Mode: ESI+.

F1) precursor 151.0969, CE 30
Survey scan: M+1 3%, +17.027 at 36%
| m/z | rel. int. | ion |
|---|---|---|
| 89.0599 | 100 | C4H9O2+ (loss of C2H6O2) |
| 101.9362 | 2 |  |
| 107.0707 | 3 |  |
| 110.0349 | 2 |  |
| 151.0969 | 16 | precursor |
Annotation: [M+H]+ of C6H14O4, probably Triethylene glycol, OCCOCCOCCO. Likely class: Organooxygen compounds. Eluted at 281 s.
Ranked candidates for C6H14O4 [M+H]+: 81% Triethylene glycol, OCCOCCOCCO; 19% other

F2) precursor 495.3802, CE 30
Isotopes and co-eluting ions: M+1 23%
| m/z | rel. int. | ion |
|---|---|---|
| 58.0322 | 4 |  |
| 61.0925 | 4 |  |
| 76.0397 | 4 | C2H6NO2+ |
| 197.2099 | 18 |  |
| 201.1645 | 4 | C15H21+ |
| 249.8703 | 3 |  |
| 304.1877 | 4 |  |
| 321.2584 | 7 |  |
| 339.2691 | 13 |  |
| 414.3009 | 100 | C26H40NO3+ (loss of C2H11NO2) |
| 432.3128 | 28 | C26H42NO4+ (loss of C2H9NO) |
Annotation: Likely formula C28H47NO5 ([M+NH4]+, ion C28H51N2O5+). Likely class: Steroids and steroid derivatives. Eluted at 287 s.
Ranked candidates for C28H47NO5 [M+NH4]+: 6% CCOC(=O)CNC(=O)CCC(C)C1CCC2C3CCC4CC(O)CCC4(C)C3CC(O)C12C; 6% CCOC(=O)CNC(=O)CCC(C)C1CCC2C3C(O)CC4CC(O)CCC4(C)C3CCC12C; 3% CCOC1CCC2(C)C(C1)CC(O)C1C2CCC2(C)C(C(C)CCC(=O)NCC(=O)O)CCC12 (in silico); 85% other

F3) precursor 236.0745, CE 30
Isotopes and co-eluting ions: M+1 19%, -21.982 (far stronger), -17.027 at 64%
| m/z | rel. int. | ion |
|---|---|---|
| 141.0009 | 13 | C6H5O2S+ (loss of C6H9N) |
| 197.0508 | 45 | C9H11NO2S+• |
| 208.0970 | 9 |  |
| 219.0478 | 100 | C12H11O2S+ (loss of NH3) |
Annotation: Ion formula probably C12H14NO2S+. Eluted at 281 s.

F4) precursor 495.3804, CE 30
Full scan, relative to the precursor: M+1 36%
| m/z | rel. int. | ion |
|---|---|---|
| 76.0393 | 8 | C2H6NO2+ |
| 85.0286 | 2 |  |
| 158.0820 | 3 |  |
| 197.9750 | 11 |  |
| 201.1638 | 3 |  |
| 215.1801 | 3 |  |
| 271.2720 | 2 |  |
| 304.1666 | 2 |  |
| 321.2568 | 8 |  |
| 339.2689 | 18 |  |
| 414.3012 | 100 | C26H40NO3+ (loss of C2H11NO2) |
| 432.3120 | 20 | C26H42NO4+ (loss of C2H9NO) |
| 441.3217 | 3 |  |
Annotation: Likely formula C28H47NO5 ([M+NH4]+, ion C28H51N2O5+). Likely class: Steroids and steroid derivatives. Eluted at 283 s.
Ranked candidates for C28H47NO5 [M+NH4]+: 6% CCOC(=O)CNC(=O)CCC(C)C1CCC2C3CCC4CC(O)CCC4(C)C3CC(O)C12C; 6% CCOC(=O)CNC(=O)CCC(C)C1CCC2C3C(O)CC4CC(O)CCC4(C)C3CCC12C; 3% CCOC1CCC2(C)C(C1)CC(O)C1C2CCC2(C)C(C(C)CCC(=O)NCC(=O)O)CCC12 (in silico); 85% other

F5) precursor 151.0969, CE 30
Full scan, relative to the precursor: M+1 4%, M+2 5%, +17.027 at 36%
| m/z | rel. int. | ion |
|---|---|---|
| 89.0599 | 100 | C4H9O2+ (loss of C2H6O2) |
| 107.0701 | 2 |  |
| 107.0853 | 2 |  |
| 151.0963 | 21 | precursor |
Annotation: Likely formula C6H14O4 ([M+H]+, ion C6H15O4+). Eluted at 284 s.
Ranked candidates for C6H14O4 [M+H]+: 41% Triethylene glycol, OCCOCCOCCO; 59% other

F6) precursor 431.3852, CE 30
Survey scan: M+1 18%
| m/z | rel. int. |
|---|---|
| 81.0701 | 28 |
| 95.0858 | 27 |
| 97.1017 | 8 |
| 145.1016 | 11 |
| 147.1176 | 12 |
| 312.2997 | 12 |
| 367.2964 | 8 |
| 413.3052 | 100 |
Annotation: Fragments with one fitting formula: 147.1176 C11H15+, 145.1016 C11H13+, 97.1017 C7H13+, 95.0858 C7H11+, 81.0701 C6H9+. Eluted at 279 s.

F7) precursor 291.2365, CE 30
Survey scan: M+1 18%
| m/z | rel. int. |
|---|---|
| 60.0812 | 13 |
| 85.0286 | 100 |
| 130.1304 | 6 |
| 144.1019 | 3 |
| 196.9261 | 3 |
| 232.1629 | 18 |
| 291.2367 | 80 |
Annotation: Neutral losses: C3H9N to 232.1629. Fragments with one fitting formula: 85.0286 C4H5O2+, 60.0812 C3H10N+. Eluted at 290 s.

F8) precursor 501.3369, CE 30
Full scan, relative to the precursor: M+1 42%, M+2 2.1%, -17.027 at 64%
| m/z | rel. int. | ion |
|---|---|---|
| 107.0861 | 2 |  |
| 126.0224 | 32 | C2H8NO3S+ |
| 135.1173 | 2 |  |
| 197.2191 | 3 |  |
| 197.2404 | 5 |  |
| 208.0648 | 1 |  |
| 288.0691 | 1 |  |
| 302.1432 | 3 |  |
| 304.1696 | 2 |  |
| 323.2742 | 14 | C24H35+ |
| 338.0412 | 2 |  |
| 341.2855 | 19 | C24H37O+ |
| 408.0653 | 2 |  |
| 466.2996 | 100 | C26H44NO4S+ (loss of H2O + NH3) |
Annotation: [M+NH4]+ of C26H45NO5S; best candidate, uncertain: Taurolithocholic acid, CC(CCC(=O)NCCS(=O)(=O)O)C1CCC2C3CCC4CC(O)CCC4(C)C3CCC12C. Eluted at 279 s.
Ranked candidates for C26H45NO5S [M+NH4]+: 60% Taurolithocholic acid, CC(CCC(=O)NCCS(=O)(=O)O)C1CCC2C3CCC4CC(O)CCC4(C)C3CCC12C; 40% other

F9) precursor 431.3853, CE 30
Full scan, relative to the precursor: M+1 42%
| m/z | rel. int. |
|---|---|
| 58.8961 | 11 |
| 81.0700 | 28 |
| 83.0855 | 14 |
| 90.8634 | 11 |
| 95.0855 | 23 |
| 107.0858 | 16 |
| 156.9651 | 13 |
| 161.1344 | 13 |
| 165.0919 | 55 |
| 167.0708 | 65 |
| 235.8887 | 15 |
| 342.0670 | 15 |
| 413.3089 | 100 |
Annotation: Fragments with one fitting formula: 167.0708 C9H11O3+, 165.0919 C10H13O2+, 107.0858 C8H11+, 95.0855 C7H11+, 83.0855 C6H11+, 81.0700 C6H9+. Eluted at 287 s.

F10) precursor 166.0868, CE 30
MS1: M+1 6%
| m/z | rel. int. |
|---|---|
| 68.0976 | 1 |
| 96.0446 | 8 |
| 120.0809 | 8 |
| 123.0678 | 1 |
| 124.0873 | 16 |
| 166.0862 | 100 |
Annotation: Likely formula C9H11NO2 ([M+H]+, ion C9H12NO2+). Eluted at 282 s.

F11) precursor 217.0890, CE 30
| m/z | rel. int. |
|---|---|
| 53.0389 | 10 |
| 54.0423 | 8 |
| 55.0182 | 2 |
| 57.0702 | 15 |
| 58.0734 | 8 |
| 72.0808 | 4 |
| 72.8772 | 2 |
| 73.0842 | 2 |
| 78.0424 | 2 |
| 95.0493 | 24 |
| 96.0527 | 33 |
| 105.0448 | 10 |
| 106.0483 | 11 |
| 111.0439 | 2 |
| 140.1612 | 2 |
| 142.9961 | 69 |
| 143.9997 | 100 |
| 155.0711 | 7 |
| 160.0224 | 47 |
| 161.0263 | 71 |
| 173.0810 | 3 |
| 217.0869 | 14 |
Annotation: Probably not a sample metabolite as such: magnesium adduct ion, MgC4H16N3O4Na+. Eluted at 283 s.

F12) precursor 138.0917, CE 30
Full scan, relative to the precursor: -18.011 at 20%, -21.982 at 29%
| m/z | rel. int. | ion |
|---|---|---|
| 73.0536 | 1 |  |
| 110.0606 | 3 | C6H8NO+ (loss of C2H4) |
| 138.0917 | 100 | precursor |
Annotation: Likely formula C8H11NO ([M+H]+, ion C8H12NO+). A better scan would help confirm this. Eluted at 286 s.
Ranked candidates for C8H11NO [M+H]+: 9% p-phenetidine, CCOc1ccc(N)cc1; 8% o-phenetidine, CCOc1ccccc1N; 3% 3-ethoxyaniline, CCOc1cccc(N)c1; 80% other

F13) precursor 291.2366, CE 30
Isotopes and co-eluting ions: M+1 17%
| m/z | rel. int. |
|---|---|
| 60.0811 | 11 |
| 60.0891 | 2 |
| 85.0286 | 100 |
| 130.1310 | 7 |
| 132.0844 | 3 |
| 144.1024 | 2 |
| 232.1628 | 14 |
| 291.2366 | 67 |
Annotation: Neutral losses: C3H9N to 232.1628. Fragments with one fitting formula: 85.0286 C4H5O2+, 60.0811 C3H10N+. Eluted at 282 s.

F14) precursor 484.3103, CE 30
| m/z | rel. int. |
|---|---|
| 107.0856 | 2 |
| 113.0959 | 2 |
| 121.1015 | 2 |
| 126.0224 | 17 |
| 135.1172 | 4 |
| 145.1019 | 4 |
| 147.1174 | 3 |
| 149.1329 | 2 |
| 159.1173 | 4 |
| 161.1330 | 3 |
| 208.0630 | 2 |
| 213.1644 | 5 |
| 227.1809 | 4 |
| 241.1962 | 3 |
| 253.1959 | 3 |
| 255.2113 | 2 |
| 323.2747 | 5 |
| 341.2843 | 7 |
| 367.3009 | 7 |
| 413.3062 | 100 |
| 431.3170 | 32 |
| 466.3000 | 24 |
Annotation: Composition C26H46NO5S+; not identified further. The spectrum may be mixed. Eluted at 280 s.

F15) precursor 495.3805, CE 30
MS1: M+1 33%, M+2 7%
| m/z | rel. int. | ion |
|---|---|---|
| 76.0395 | 7 | C2H6NO2+ |
| 135.1172 | 1 |  |
| 145.1014 | 1 |  |
| 147.1170 | 1 |  |
| 149.1320 | 1 |  |
| 158.0815 | 5 | C7H12NO3+ |
| 159.1168 | 1 |  |
| 161.1330 | 1 |  |
| 196.8262 | 4 |  |
| 201.1638 | 4 | C15H21+ |
| 213.1635 | 1 |  |
| 215.1802 | 4 | C16H23+ |
| 229.1595 | 1 |  |
| 238.1428 | 1 |  |
| 304.1870 | 2 |  |
| 318.2069 | 1 |  |
| 321.2578 | 10 |  |
| 339.2689 | 18 |  |
| 414.3012 | 100 | C26H40NO3+ (loss of C2H11NO2) |
| 414.3511 | 1 |  |
| 432.3116 | 23 | C26H42NO4+ (loss of C2H9NO) |
| 441.3200 | 6 |  |
Annotation: Likely formula C28H47NO5 ([M+NH4]+, ion C28H51N2O5+). Likely class: Steroids and steroid derivatives. Eluted at 280 s.
Ranked candidates for C28H47NO5 [M+NH4]+: 6% CCOC(=O)CNC(=O)CCC(C)C1CCC2C3CCC4CC(O)CCC4(C)C3CC(O)C12C; 6% CCOC(=O)CNC(=O)CCC(C)C1CCC2C3C(O)CC4CC(O)CCC4(C)C3CCC12C; 3% CCOC1CCC2(C)C(C1)CC(O)C1C2CCC2(C)C(C(C)CCC(=O)NCC(=O)O)CCC12 (in silico); 85% other

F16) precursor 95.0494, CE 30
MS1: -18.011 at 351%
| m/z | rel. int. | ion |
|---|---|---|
| 67.0546 | 21 | C5H7+ (loss of CO) |
| 83.9215 | 10 |  |
| 95.0495 | 100 | precursor |
Annotation: Composition C6H7O+; not identified further. A better scan would help confirm this. Eluted at 281 s.

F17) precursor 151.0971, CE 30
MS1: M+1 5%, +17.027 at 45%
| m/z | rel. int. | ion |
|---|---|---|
| 59.0084 | 2 |  |
| 75.0138 | 2 |  |
| 89.0599 | 100 | C4H9O2+ (loss of C2H6O2) |
| 133.0859 | 2 |  |
| 151.0968 | 25 | precursor |
Annotation: Likely formula C6H14O4 ([M+H]+, ion C6H15O4+). Eluted at 288 s.
Ranked candidates for C6H14O4 [M+H]+: 11% Triethylene glycol, OCCOCCOCCO; 89% other

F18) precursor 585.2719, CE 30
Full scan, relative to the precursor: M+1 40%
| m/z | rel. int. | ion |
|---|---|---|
| 136.0622 | 100 |  |
| 166.0514 | 1 |  |
| 180.1023 | 3 |  |
| 225.1023 | 4 | C14H13N2O+ |
| 226.1103 | 2 |  |
| 236.1069 | 2 |  |
| 238.1107 | 12 | C15H14N2O+• |
| 239.1182 | 3 |  |
| 241.1337 | 5 | C15H17N2O+ |
| 253.1342 | 90 | C16H17N2O+ |
| 254.1421 | 11 | C16H18N2O+• |
| 317.1497 | 2 |  |
| 345.1455 | 48 | C18H21N2O5+ |
| 585.2718 | 13 | precursor |
Annotation: Composition C33H37N4O6+; not identified further. Likely class: Tetrapyrroles and derivatives. Eluted at 291 s.

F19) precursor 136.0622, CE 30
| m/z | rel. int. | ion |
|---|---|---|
| 83.0765 | 1 |  |
| 119.0355 | 1 | C5H3N4+ (loss of NH3) |
| 136.0622 | 100 | precursor |
Annotation: Composition C5H6N5+; not identified further. A better scan would help confirm this. Eluted at 291 s.

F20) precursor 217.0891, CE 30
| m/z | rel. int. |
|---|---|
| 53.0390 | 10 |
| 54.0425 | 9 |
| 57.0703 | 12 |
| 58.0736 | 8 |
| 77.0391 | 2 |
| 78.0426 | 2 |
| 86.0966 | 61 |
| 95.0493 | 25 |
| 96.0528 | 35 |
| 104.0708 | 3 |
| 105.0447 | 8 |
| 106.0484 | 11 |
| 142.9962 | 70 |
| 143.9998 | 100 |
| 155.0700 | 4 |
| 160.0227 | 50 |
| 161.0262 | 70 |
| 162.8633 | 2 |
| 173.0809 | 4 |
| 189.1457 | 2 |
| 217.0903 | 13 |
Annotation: Probably not a sample metabolite as such: magnesium adduct ion, MgC4H16N3O4Na+. Eluted at 287 s.

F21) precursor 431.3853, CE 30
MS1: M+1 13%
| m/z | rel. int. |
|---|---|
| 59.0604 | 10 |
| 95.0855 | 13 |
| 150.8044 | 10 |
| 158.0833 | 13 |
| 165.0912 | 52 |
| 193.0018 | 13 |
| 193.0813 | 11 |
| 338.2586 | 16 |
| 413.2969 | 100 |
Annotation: Fragments with one fitting formula: 95.0855 C7H11+, 59.0604 C2H7N2+. Eluted at 290 s.

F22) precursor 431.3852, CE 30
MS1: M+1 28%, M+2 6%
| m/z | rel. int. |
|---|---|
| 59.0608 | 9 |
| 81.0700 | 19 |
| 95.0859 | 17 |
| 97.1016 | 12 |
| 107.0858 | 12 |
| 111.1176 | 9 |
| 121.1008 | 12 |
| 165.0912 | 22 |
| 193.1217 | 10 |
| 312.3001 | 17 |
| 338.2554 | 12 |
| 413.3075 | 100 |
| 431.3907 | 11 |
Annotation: Fragments with one fitting formula: 111.1176 C8H15+, 107.0858 C8H11+, 97.1016 C7H13+, 95.0859 C7H11+, 81.0700 C6H9+, 59.0608 C2H7N2+. Eluted at 283 s.

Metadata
Species: Homo sapiens
Instrument: Thermo Q Exactive Plus Orbitrap
Material: jejunum lumen supernatant
Method: HILIC, positive mode
Time: time point 4
Sample metadata: factor: Time point 4
Dataset: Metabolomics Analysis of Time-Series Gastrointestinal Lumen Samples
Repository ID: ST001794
